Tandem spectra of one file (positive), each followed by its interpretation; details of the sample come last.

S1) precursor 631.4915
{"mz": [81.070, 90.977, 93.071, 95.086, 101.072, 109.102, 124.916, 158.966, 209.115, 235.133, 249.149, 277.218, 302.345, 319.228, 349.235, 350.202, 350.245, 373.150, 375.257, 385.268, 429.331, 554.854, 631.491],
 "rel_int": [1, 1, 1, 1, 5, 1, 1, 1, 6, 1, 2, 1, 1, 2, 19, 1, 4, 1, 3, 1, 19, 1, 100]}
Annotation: Best ion formula, uncertain: C37H68NaO6+. Elutes at 6.7 min.

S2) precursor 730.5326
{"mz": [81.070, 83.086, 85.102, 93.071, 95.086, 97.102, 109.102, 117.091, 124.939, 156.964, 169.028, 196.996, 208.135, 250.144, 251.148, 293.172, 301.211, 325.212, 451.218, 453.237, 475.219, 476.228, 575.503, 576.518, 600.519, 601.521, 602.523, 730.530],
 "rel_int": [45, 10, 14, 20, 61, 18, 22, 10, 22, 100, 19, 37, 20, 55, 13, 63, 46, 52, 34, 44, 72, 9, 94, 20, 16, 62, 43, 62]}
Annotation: Fragments with one fitting formula: 109.102 C8H13+, 97.102 C7H13+, 95.086 C7H11+, 93.071 C7H9+, 85.102 C6H13+, 83.086 C6H11+, 81.070 C6H9+. Elutes at 6.7 min.

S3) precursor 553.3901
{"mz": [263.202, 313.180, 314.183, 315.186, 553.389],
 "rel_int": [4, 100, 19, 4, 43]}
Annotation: C30H58NaO5S+; most likely C30H58O5S as [M+Na]+. No structure assigned. Elutes at 6.7 min.
Candidates for C30H58O5S [M+Na]+, with the chance of each: Didodecyl 3,3'-sulphinylbispropionate, CCCCCCCCCCCCOC(=O)CC[S+]([O-])CCC(=O)OCCCCCCCCCCCC (0.37) | none of these (0.63)

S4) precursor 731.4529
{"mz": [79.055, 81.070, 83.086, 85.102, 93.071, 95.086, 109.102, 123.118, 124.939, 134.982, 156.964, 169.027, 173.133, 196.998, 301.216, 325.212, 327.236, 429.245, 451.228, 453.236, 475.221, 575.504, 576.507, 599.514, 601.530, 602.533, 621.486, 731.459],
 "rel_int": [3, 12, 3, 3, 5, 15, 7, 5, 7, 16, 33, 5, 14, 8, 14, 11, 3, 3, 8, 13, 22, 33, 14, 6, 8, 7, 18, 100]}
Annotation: Fragments with one fitting formula: 173.133 C13H17+, 109.102 C8H13+, 95.086 C7H11+, 93.071 C7H9+, 85.102 C6H13+, 83.086 C6H11+, 81.070 C6H9+, 79.055 C6H7+. Elutes at 6.7 min.

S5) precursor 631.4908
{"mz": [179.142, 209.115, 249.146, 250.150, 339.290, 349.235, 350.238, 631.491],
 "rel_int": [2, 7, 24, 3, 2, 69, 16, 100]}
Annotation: Peaks explained: 249.146 C13H22NaO3+, 209.115 C10H18NaO3+. C37H68NaO6+; most likely C37H68O6 as [M+Na]+. No structure assigned. Elutes at 6.8 min.

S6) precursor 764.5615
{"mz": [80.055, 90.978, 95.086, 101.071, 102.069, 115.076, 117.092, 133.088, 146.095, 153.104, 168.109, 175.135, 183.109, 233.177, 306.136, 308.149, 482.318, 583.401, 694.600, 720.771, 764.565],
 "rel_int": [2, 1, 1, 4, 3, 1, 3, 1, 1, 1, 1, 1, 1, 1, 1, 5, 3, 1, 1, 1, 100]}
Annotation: Best ion formula, uncertain: C42H79NNaO9+. A better scan would help confirm this. Elutes at 6.8 min.

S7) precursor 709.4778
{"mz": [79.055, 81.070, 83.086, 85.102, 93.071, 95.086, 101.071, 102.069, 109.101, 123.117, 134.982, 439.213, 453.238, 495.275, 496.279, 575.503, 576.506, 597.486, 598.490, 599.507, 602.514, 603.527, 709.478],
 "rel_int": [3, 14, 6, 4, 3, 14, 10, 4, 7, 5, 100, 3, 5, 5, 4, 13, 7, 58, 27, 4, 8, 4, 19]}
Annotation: Main product ions: 134.982 CH5NaO4P+, 95.086 C7H11+. C38H71NaO8P+; most likely C38H71O8P as [M+Na]+. No structure assigned. Elutes at 6.8 min.
Candidates for C38H71O8P [M+Na]+, with the chance of each: CCCCCC=CCC=CCCCCCCCC(=O)OC(COC(=O)CCCCCCCCCCCCCCC)COP(=O)(O)OC (0.30) | CCCC=CCC=CCCCCCCCC(=O)OC(COC(=O)CCCCCCCCCCCCCCCCC)COP(=O)(O)OC (0.07) | none of these (0.63)

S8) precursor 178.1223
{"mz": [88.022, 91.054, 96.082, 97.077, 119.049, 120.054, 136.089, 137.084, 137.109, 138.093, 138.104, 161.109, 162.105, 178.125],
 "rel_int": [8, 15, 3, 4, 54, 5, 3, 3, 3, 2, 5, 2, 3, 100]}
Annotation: Losses from the precursor: C3H9N to 119.049. Formula candidates: C11H16NO+ (53% of fragment height). The first would be C11H15NO as [M+H]+. If C11H16NO+: fragment formulas: 119.049 C8H7O+, 91.054 C7H7+. Elutes at 6.8 min.

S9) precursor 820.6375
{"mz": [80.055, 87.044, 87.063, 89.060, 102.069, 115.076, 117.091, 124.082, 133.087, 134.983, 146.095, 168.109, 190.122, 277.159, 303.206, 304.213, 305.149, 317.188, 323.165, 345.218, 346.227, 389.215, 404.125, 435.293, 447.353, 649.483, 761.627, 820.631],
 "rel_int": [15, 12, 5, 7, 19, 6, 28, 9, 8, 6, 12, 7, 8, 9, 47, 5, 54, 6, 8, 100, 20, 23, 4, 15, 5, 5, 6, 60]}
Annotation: Fragments with one fitting formula: 115.076 C6H11O2+, 89.060 C4H9O2+, 87.044 C4H7O2+. Elutes at 6.8 min.

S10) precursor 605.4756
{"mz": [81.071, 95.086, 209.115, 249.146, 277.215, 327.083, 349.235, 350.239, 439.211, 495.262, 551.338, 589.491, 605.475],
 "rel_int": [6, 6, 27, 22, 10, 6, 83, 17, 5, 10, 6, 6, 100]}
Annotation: Fragments: 349.235 C19H34NaO4+, 249.146 C13H22NaO3+, 209.115 C10H18NaO3+, 95.086 C7H11+, 81.071 C6H9+. Best ion formula, uncertain: C35H66NaO6+. Elutes at 6.8 min.

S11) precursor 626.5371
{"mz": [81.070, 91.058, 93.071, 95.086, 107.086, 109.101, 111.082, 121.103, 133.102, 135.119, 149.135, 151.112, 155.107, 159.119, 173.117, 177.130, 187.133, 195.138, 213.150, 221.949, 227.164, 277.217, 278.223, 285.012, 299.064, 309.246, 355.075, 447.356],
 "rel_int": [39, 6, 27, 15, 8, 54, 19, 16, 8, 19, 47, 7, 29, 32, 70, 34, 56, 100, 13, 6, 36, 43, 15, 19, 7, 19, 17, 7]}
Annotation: Fragments: 195.138 C12H19O2+, 187.133 C10H19O3+, 173.117 C9H17O3+. C37H72NO6+; most likely C37H68O6 as [M+NH4]+. No structure assigned. Elutes at 6.8 min.

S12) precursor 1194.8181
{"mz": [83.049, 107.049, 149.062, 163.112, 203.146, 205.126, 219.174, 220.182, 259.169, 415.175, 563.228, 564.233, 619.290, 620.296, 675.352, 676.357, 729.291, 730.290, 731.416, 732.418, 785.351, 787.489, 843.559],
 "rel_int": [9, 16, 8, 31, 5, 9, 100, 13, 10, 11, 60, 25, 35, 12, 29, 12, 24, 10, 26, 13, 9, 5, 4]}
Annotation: Fragment formulas: 675.352 C40H51O9+, 219.174 C15H23O+, 163.112 C11H15O+. [M+NH4]+ of C73H108O12, probably Antioxidant 1010, CC(C)(C)c1cc(CCC(=O)OCC(COC(=O)CCc2cc(C(C)(C)C)c(O)c(C(C)(C)C)c2)(COC(=O)CCc2cc(C(C)(C)C)c(O)c(C(C)(C)C)c2)COC(=O)CCc2cc(C(C)(C)C)c(O)c(C(C)(C)C)c2)cc(C(C)(C)C)c1O. Elutes at 6.9 min.
Candidates for C73H108O12 [M+NH4]+, with the chance of each: Antioxidant 1010, CC(C)(C)c1cc(CCC(=O)OCC(COC(=O)CCc2cc(C(C)(C)C)c(O)c(C(C)(C)C)c2)(COC(=O)CCc2cc(C(C)(C)C)c(O)c(C(C)(C)C)c2)COC(=O)CCc2cc(C(C)(C)C)c(O)c(C(C)(C)C)c2)cc(C(C)(C)C)c1O (0.83) | none of these (0.17)

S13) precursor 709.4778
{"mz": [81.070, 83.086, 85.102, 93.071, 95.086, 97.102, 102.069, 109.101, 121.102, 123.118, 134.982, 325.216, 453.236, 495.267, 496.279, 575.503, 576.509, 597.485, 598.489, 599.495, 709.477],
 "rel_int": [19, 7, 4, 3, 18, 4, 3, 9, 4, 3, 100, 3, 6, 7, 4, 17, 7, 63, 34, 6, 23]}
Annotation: Assigned ions: 134.982 CH5NaO4P+, 109.101 C8H13+, 95.086 C7H11+, 81.070 C6H9+. C38H71NaO8P+; most likely C38H71O8P as [M+Na]+. No structure assigned. Elutes at 7.0 min.
Candidates for C38H71O8P [M+Na]+, with the chance of each: CCCCCC=CCC=CCCCCCCCC(=O)OC(COC(=O)CCCCCCCCCCCCCCC)COP(=O)(O)OC (0.30) | CCCC=CCC=CCCCCCCCC(=O)OC(COC(=O)CCCCCCCCCCCCCCCCC)COP(=O)(O)OC (0.07) | none of these (0.63)

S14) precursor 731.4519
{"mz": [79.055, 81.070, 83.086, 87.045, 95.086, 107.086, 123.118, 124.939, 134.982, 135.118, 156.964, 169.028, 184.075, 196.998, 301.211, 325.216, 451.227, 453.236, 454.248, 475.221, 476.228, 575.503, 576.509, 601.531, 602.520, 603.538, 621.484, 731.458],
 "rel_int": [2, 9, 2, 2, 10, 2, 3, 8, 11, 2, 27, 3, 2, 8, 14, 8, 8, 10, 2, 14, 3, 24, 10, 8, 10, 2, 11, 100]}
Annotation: Fragments with one fitting formula: 135.118 C10H15+, 123.118 C9H15+, 107.086 C8H11+, 95.086 C7H11+, 87.045 C4H7O2+, 83.086 C6H11+, 81.070 C6H9+, 79.055 C6H7+. Elutes at 7.0 min.

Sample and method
Organism: Zea mays with Bacillus subtilis
Acquired on: Q-Exactive
Preparation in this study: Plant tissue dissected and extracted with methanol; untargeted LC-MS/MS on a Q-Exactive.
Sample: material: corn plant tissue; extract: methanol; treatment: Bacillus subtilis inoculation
Study: Corn-Bacillus Interaction V
Tags: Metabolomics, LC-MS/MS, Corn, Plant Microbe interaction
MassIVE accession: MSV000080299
